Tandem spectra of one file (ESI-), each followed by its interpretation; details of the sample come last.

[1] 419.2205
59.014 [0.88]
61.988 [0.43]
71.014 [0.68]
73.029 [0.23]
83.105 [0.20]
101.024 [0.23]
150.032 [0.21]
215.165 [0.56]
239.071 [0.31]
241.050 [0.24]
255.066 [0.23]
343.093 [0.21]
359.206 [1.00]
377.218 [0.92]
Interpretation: Low-mass fragments fit 101.024 C4H5O3-, 73.029 C3H5O2-, 71.014 C3H3O2-, 59.014 C2H3O2-. No formula scored well. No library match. Energy setting: 27.5.

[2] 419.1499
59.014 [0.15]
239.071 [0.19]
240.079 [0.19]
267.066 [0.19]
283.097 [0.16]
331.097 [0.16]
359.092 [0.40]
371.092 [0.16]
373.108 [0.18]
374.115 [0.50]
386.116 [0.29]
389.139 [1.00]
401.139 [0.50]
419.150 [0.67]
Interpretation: The ion is C25H23O6-. Energy setting: 27.5.

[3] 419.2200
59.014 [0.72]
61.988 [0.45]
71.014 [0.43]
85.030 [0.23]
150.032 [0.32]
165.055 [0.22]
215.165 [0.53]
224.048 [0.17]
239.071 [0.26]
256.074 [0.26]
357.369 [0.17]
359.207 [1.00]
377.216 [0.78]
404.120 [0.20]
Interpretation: Low-mass fragments fit 150.032 C6H4N3O2-, 85.030 C4H5O2-, 71.014 C3H3O2-, 59.014 C2H3O2-. No formula scored well. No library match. Energy setting: 27.5.

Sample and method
Source given for the study: Bletilla striata
MS platform: Q Exactive
Title: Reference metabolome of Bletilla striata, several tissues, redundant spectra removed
